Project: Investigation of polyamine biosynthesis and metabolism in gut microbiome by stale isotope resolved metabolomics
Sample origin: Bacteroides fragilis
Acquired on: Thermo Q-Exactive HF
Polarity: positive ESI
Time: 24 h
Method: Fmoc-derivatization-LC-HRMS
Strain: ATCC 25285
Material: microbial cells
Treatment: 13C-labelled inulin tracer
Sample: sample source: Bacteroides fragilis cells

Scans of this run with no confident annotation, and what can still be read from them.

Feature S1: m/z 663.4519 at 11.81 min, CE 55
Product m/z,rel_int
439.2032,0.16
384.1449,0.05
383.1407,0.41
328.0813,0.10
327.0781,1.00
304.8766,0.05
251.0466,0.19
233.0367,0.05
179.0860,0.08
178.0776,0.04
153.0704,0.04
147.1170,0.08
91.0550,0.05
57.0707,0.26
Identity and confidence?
C42H64O4P+; most likely C42H63O4P as [M+H]+. No structure assigned.

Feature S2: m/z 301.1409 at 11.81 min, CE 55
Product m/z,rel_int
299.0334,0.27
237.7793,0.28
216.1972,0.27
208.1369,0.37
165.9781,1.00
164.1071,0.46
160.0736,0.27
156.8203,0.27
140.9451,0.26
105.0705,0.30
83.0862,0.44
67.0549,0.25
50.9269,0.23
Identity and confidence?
Ion formula C16H22NaO4+; adduct and structure open. Another ion of the same compound would help confirm this. Much of the strong signal is not assigned to this ion.

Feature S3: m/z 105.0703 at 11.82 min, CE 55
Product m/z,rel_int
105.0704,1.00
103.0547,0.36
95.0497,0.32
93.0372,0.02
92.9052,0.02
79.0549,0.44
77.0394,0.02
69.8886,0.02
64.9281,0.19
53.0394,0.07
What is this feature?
Ion formula C8H9+; adduct and structure open.

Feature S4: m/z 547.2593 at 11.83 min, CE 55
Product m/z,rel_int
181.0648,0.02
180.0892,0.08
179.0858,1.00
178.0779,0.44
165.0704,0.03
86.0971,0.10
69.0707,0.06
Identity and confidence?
Best ion formula, uncertain: C35H35N2O4+.
Peak formulas, by exact mass: 69.0707: C5H9+ | 86.0971: C5H12N+ | 178.0779: C14H10+• | 179.0858: C14H11+

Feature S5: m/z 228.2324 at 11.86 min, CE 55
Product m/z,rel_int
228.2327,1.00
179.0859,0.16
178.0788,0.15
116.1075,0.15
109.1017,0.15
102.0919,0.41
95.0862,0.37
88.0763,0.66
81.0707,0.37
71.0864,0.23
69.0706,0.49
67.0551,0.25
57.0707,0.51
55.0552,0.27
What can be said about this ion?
Tentatively Tetradecanamide, CCCCCCCCCCCCCC(N)=O or a related isomer (C14H29NO, [M+H]+).
Peak formulas, by exact mass: 55.0552: C4H7+ | 57.0707: C4H9+ | 67.0551: C5H7+ | 69.0706: C5H9+ | 71.0864: C5H11+ | 81.0707: C6H9+ | 88.0763: C4H10NO+ | 95.0862: C7H11+ | 102.0919: C5H12NO+ | 109.1017: C8H13+ | 116.1075: C6H14NO+ | 228.2327: C14H30NO+ precursor
Possible structures for C14H29NO [M+H]+ (probability): Tetradecanamide, CCCCCCCCCCCCCC(N)=O, p=62% | not listed, p=38%

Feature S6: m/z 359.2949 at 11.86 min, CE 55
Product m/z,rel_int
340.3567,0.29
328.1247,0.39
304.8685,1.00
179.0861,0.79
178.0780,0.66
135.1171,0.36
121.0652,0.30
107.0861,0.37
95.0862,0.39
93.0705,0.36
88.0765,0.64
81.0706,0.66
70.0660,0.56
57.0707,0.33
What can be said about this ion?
Fragments with one fitting formula: 135.1171 C10H15+, 121.0652 C8H9O+, 107.0861 C8H11+, 95.0862 C7H11+, 93.0705 C7H9+, 88.0765 C4H10NO+, 81.0706 C6H9+, 70.0660 C4H8N+.

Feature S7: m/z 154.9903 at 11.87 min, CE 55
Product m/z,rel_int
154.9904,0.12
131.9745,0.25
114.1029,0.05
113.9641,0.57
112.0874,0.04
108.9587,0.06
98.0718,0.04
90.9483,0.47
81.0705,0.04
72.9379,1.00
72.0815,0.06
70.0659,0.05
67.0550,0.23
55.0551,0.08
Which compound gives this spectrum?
No annotation.

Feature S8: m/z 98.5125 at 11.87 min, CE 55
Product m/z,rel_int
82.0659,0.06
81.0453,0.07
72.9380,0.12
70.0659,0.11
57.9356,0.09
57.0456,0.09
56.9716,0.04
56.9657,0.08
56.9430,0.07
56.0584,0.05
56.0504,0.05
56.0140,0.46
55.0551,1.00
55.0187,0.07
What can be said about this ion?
No confident match or formula.
